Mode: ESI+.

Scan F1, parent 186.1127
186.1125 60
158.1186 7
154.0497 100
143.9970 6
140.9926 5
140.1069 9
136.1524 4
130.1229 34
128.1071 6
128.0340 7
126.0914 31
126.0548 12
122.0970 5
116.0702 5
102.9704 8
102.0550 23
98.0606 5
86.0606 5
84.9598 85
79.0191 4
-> The ion is C9H16NO3+. Observed at 4.6 min.

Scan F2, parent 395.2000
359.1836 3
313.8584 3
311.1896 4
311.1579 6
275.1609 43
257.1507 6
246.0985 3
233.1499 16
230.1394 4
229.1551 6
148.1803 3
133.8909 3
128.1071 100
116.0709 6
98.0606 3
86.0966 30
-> By mass alone: 116.0709 C5H10NO2+, 86.0966 C5H12N+. Observed at 4.7 min.

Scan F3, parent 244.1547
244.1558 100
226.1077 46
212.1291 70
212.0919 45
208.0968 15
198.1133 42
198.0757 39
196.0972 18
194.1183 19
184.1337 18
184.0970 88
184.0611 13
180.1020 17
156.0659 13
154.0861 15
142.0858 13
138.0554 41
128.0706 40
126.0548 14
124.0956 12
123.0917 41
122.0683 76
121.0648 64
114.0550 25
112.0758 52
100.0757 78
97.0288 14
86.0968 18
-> Best ion formula, uncertain: C12H22NO4+. Confidence 0.59. Observed at 4.7 min.
Annotated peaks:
- 86.0968: C5H12N+ loss of C7H10O4
- 97.0288: C5H5O2+ loss of C7H17NO2
- 100.0757: C5H10NO+ loss of C7H12O3
- 112.0758: C6H10NO+ loss of C6H12O3
- 114.0550: C5H8NO2+ loss of C7H14O2
- 121.0648: C8H9O+ loss of C4H13NO3
- 126.0548: C6H8NO2+ loss of C6H14O2
- 128.0706: C6H10NO2+ loss of C6H12O2
- 142.0858: C7H12NO2+ loss of C5H10O2
- 154.0861: C8H12NO2+ loss of C4H10O2
- 156.0659: C7H10NO3+ loss of C5H12O
- 180.1020: C10H14NO2+ loss of C2H8O2
- 184.0970: C9H14NO3+ loss of C3H8O
- 184.1337: C10H18NO2+ loss of C2H4O2
- 194.1183: C11H16NO2+ loss of CH6O2
- 196.0972: C10H14NO3+ loss of C2H8O
- 198.1133: C10H16NO3+ loss of C2H6O
- 212.1291: C11H18NO3+ loss of CH4O
- 244.1558: precursor

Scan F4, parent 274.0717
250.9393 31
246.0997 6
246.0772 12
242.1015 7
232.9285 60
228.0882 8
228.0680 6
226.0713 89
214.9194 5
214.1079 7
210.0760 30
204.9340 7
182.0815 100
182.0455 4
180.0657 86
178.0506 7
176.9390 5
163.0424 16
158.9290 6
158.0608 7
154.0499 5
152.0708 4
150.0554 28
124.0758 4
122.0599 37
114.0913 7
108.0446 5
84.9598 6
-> Best ion formula, uncertain: C14H12NO5+. Observed at 4.5 min.

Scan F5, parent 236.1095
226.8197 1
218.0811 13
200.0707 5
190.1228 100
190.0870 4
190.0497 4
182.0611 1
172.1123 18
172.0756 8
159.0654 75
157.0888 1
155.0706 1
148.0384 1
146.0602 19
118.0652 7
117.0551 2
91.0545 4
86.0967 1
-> By mass alone: 172.1123 C12H14N+, 118.0652 C8H8N+. Observed at 4.7 min.

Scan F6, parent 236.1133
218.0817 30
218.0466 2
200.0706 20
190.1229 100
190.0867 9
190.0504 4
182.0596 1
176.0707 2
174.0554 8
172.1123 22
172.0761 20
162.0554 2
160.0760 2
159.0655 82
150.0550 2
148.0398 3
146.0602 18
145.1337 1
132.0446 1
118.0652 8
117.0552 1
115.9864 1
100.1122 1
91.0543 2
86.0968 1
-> Best ion formula, uncertain: C9H18NO6+. A better scan would help confirm this. Much of the strong signal is not assigned to this ion. Observed at 4.7 min.

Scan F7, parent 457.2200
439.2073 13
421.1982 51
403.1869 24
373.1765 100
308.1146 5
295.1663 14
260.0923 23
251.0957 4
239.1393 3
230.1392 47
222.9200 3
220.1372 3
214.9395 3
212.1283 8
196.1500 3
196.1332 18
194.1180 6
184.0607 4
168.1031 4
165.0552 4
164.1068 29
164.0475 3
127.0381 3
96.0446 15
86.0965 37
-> Likely formula C21H32N2O9 ([M+H]+, ion C21H33N2O9+). Likely class: Carboxylic acids and derivatives. Confidence 0.81. Observed at 4.6 min.
Annotated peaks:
- 86.0965: C5H12N+
- 96.0446: C5H6NO+
- 164.1068: C10H14NO+
- 168.1031: C9H14NO2+
- 184.0607: C8H10NO4+
- 194.1180: C11H16NO2+
- 196.1332: C11H18NO2+
- 212.1283: C11H18NO3+
- 230.1392: C11H20NO4+
- 295.1663: C15H23N2O4+ loss of C6H10O5
- 308.1146: C15H18NO6+ loss of C6H15NO3
- 373.1765: C20H25N2O5+ loss of CH8O4
- 403.1869: C21H27N2O6+ loss of 3 H2O
- 421.1982: C21H29N2O7+ loss of 2 H2O
- 439.2073: C21H31N2O8+ loss of H2O
Chance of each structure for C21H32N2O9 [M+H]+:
- CCC(C)C(NC1(CO)OCC(O)C(O)C1O)C(=O)NC(Cc1ccc(O)cc1)C(=O)O: 0.09
- CC(C)CC(NCC(=O)C(O)C(O)C(O)CO)C(=O)NC(Cc1ccc(O)cc1)C(=O)O (in silico): 0.06
- CCC(C)C(NCC(=O)C(O)C(O)C(O)CO)C(=O)NC(Cc1ccc(O)cc1)C(=O)O (in silico): 0.04
- CCC(C)C(NCC1(O)OCC(O)C(O)C1O)C(=O)NC(Cc1ccc(O)cc1)C(=O)O (in silico): 0.04
- other: 0.77

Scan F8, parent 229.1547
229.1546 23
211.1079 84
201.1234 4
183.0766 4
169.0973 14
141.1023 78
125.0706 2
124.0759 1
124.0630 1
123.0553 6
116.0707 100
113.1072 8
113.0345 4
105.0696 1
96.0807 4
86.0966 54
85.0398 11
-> Tentatively 1-[(2S)-2-aminohexanoyl]pyrrolidine-2-carboxylic acid, CCCCC(N)C(=O)N1CCCC1C(=O)O or a related isomer (C11H20N2O3, [M+H]+). Likely class: Carboxylic acids and derivatives. Confidence 0.50. Observed at 4.6 min.
Annotated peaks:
- 85.0398: C3H5N2O+ loss of C8H16O2
- 86.0966: C5H12N+ loss of C6H9NO3
- 113.0345: C4H5N2O2+ loss of C7H16O
- 113.1072: C6H13N2+ loss of C5H8O3
- 116.0707: C5H10NO2+ loss of C6H11NO
- 123.0553: C6H7N2O+ loss of C5H14O2
- 141.1023: C7H13N2O+ loss of C4H8O2
- 169.0973: C8H13N2O2+ loss of C3H8O
- 229.1546: precursor

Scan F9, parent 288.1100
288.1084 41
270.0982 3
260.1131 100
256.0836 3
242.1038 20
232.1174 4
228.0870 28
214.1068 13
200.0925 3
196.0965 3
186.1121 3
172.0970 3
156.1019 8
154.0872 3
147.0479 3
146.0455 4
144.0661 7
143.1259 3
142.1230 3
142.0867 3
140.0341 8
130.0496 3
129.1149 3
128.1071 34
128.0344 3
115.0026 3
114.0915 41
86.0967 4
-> Best ion formula, uncertain: C12H18NO7+. Confidence 0.79. Observed at 4.6 min.
Annotated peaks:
- 114.0915: C6H12NO+ loss of C6H6O6
- 128.1071: C7H14NO+ loss of C5H4O6
- 140.0341: C6H6NO3+ loss of C6H12O4
- 144.0661: C6H10NO3+ loss of C6H8O4
- 156.1019: C8H14NO2+ loss of C4H4O5
- 214.1068: C10H16NO4+ loss of C2H2O3
- 228.0870: C10H14NO5+ loss of C2H4O2
- 232.1174: C10H18NO5+ loss of C2O2
- 242.1038: C11H16NO5+ loss of CH2O2
- 260.1131: C11H18NO6+ loss of CO
- 288.1084: precursor

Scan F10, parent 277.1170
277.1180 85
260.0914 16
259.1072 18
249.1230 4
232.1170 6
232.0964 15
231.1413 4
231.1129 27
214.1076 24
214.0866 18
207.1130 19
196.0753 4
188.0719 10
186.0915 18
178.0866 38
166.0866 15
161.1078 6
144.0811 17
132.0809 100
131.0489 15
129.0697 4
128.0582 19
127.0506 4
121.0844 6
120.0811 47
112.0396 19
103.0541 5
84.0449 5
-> Best ion formula, uncertain: C14H17N2O4+. A better scan would help confirm this. Confidence 0.72. Observed at 4.6 min.
Annotated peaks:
- 84.0449: C4H6NO+ loss of C10H11NO3
- 103.0541: C8H7+ loss of C6H10N2O4
- 112.0396: C5H6NO2+ loss of C9H11NO2
- 120.0811: C8H10N+ loss of C6H7NO4
- 127.0506: C5H7N2O2+ loss of C9H10O2
- 131.0489: C9H7O+ loss of C5H10N2O3
- 132.0809: C9H10N+ loss of C5H7NO4
- 144.0811: C10H10N+ loss of C4H7NO4
- 161.1078: C10H13N2+ loss of C4H4O4
- 166.0866: C9H12NO2+ loss of C5H5NO2
- 178.0866: C10H12NO2+ loss of C4H5NO2
- 186.0915: C12H12NO+ loss of C2H5NO3
- 188.0719: C11H10NO2+ loss of C3H7NO2
- 196.0753: C13H10NO+ loss of CH7NO3
- 207.1130: C11H15N2O2+ loss of C3H2O2
- 214.0866: C13H12NO2+ loss of CH5NO2
- 231.1129: C13H15N2O2+ loss of CH2O2
- 232.0964: C13H14NO3+ loss of CH3NO
- 249.1230: C13H17N2O3+ loss of CO
- 259.1072: C14H15N2O3+ loss of H2O
- 260.0914: C14H14NO4+ loss of NH3
- 277.1180: precursor

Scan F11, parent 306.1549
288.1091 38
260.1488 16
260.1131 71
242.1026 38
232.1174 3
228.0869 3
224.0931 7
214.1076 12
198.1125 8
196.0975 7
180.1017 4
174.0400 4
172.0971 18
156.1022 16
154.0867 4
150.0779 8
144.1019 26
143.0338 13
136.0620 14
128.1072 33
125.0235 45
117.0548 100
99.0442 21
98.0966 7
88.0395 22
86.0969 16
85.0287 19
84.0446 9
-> Best ion formula, uncertain: C13H24NO7+. Confidence 0.81. Observed at 4.6 min.
Annotated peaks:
- 84.0446: C4H6NO+
- 85.0287: C4H5O2+
- 86.0969: C5H12N+
- 88.0395: C3H6NO2+
- 98.0966: C6H12N+
- 99.0442: C5H7O2+
- 117.0548: C5H9O3+ loss of C8H15NO4
- 125.0235: C6H5O3+ loss of C7H19NO4
- 128.1072: C7H14NO+ loss of C6H10O6
- 143.0338: C6H7O4+ loss of C7H17NO3
- 144.1019: C7H14NO2+ loss of C6H10O5
- 156.1022: C8H14NO2+ loss of C5H10O5
- 172.0971: C8H14NO3+ loss of C5H10O4
- 180.1017: C10H14NO2+ loss of C3H10O5
- 196.0975: C10H14NO3+ loss of C3H10O4
- 198.1125: C10H16NO3+ loss of C3H8O4
- 214.1076: C10H16NO4+ loss of C3H8O3
- 224.0931: C11H14NO4+ loss of C2H10O3
- 242.1026: C11H16NO5+ loss of C2H8O2
- 260.1131: C11H18NO6+ loss of C2H6O
- 260.1488: C12H22NO5+ loss of CH2O2

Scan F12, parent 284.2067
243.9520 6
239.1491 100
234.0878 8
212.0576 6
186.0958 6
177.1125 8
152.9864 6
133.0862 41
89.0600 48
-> [M+NH4]+ of C12H26O6; best candidate, uncertain: 3,6,9,12,15-Pentaoxaheptadecan-1-ol, CCOCCOCCOCCOCCOCCO. Likely class: Organooxygen compounds. Confidence 0.53. Observed at 4.6 min.
Annotated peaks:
- 89.0600: C4H9O2+ loss of C8H21NO4
- 133.0862: C6H13O3+ loss of C6H17NO3
- 239.1491: C10H23O6+ loss of C2H7N
Chance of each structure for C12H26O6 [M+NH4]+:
- 3,6,9,12,15-Pentaoxaheptadecan-1-ol, CCOCCOCCOCCOCCOCCO: 0.53
- other: 0.47

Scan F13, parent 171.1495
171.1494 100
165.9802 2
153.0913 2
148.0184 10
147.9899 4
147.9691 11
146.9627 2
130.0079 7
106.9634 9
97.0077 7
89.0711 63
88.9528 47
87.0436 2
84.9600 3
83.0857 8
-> Likely formula C9H18N2O ([M+H]+, ion C9H19N2O+). Observed at 4.6 min.

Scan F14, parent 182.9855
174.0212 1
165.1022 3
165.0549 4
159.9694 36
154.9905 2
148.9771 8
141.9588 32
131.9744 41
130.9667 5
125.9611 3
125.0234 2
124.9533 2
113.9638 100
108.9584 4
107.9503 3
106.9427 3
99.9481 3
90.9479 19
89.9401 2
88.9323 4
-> Reads as iron adduct ion (FeC5H7N2O2+). Confidence 0.91. Observed at 4.6 min.

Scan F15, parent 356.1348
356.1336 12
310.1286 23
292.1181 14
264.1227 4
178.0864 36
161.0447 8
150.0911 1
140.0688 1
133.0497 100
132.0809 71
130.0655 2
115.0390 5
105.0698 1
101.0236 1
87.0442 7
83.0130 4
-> Likely formula C16H21NO8 ([M+H]+, ion C16H22NO8+). Confidence 0.84. Observed at 4.5 min.
Annotated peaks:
- 83.0130: C4H3O2+
- 87.0442: C4H7O2+
- 115.0390: C5H7O3+
- 132.0809: C9H10N+
- 133.0497: C5H9O4+
- 161.0447: C6H9O5+ loss of C10H13NO3
- 178.0864: C10H12NO2+ loss of C6H10O6
- 292.1181: C15H18NO5+ loss of CH2O2 + H2O
- 310.1286: C15H20NO6+ loss of CH2O2
- 356.1336: precursor
Chance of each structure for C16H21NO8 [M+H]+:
- O=C(OCC(O)C(O)C(O)C(O)C(=O)O)C1Cc2ccccc2CN1 (in silico): 0.09
- O=C(O)C1Cc2ccccc2CN1C(=O)C(O)C(O)C(O)C(O)CO (in silico): 0.09
- other: 0.82

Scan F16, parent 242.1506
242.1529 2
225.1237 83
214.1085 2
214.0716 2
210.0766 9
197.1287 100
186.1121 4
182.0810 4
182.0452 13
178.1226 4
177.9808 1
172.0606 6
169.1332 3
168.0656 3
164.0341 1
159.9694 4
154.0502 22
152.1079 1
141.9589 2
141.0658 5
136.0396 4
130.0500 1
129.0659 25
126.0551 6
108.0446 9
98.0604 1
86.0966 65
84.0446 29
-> Tentatively CC(C)CC1NC(=O)C(CCC(N)=O)NC1=O or a related isomer (C11H19N3O3, [M+H]+). Likely class: Carboxylic acids and derivatives. Confidence 0.62. Observed at 4.5 min.
Annotated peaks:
- 84.0446: C4H6NO+ loss of C7H14N2O2
- 86.0966: C5H12N+ loss of C6H8N2O3
- 108.0446: C6H6NO+ loss of C5H14N2O2
- 126.0551: C6H8NO2+ loss of C5H12N2O
- 129.0659: C5H9N2O2+ loss of C6H11NO
- 141.0658: C6H9N2O2+ loss of C5H11NO
- 154.0502: C7H8NO3+ loss of C4H12N2
- 197.1287: C10H17N2O2+ loss of CH3NO
- 225.1237: C11H17N2O3+ loss of NH3
- 242.1529: precursor
Chance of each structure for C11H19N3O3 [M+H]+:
- CC(C)CC1NC(=O)C(CCC(N)=O)NC1=O: 0.62
- 3-(5-butan-2-yl-3,6-dioxopiperazin-2-yl)propanamide, CCC(C)C1NC(=O)C(CCC(N)=O)NC1=O (in silico): 0.03
- other: 0.35

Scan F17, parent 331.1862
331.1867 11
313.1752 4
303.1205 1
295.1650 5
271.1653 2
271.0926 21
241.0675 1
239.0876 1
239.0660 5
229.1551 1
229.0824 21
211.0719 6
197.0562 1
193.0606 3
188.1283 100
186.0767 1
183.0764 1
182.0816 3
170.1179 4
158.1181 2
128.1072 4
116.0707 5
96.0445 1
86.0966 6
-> Best ion formula, uncertain: C15H27N2O6+. Likely class: Carboxylic acids and derivatives. A better scan would help confirm this. Confidence 0.90. Observed at 4.7 min.
Annotated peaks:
- 86.0966: C5H12N+
- 116.0707: C5H10NO2+
- 188.1283: C9H18NO3+ loss of C6H9NO3
- 229.0824: C9H13N2O5+ loss of C6H14O
- 295.1650: C15H23N2O4+ loss of 2 H2O
- 331.1867: precursor

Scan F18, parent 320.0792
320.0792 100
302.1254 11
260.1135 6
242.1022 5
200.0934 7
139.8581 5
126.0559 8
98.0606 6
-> Best ion formula, uncertain: C11H15N5NaO3S+. This ion alone may not settle the call. Confidence 0.69. Observed at 4.6 min.
Annotated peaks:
- 98.0606: C5H8NO+
- 126.0559: C6H8NO2+ loss of C5H7N4NaOS
- 242.1022: C10H13N5NaO+ loss of CH2O2S
- 260.1135: C10H15N5NaO2+ loss of COS
- 320.0792: precursor

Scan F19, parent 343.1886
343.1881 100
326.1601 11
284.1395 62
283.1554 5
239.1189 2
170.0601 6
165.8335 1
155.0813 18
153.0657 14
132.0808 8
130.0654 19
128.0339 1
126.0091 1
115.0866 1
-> Tentatively NC(N)=NCCCC1NC(=O)C(Cc2c[nH]c3ccccc23)NC1=O or a related isomer (C17H22N6O2, [M+H]+). Likely class: Indoles and derivatives. Confidence 0.56. Observed at 4.6 min.
Annotated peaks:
- 130.0654: C9H8N+
- 132.0808: C9H10N+
- 153.0657: C7H9N2O2+ loss of C10H14N4
- 155.0813: C7H11N2O2+ loss of C10H12N4
- 170.0601: C11H8NO+ loss of C6H15N5O
- 283.1554: C16H19N4O+ loss of CH4N2O
- 284.1395: C16H18N3O2+ loss of CH5N3
- 326.1601: C17H20N5O2+ loss of NH3
- 343.1881: precursor
Chance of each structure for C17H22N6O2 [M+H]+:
- NC(N)=NCCCC1NC(=O)C(Cc2c[nH]c3ccccc23)NC1=O: 0.56
- other: 0.44

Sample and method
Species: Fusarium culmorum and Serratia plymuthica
Mass spectrometer: Q-Exactive
Preparation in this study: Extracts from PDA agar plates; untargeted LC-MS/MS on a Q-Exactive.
Medium: PDA agar
Treatment: co-culture interaction zone
Study: Fusarium - Serratia Interaction
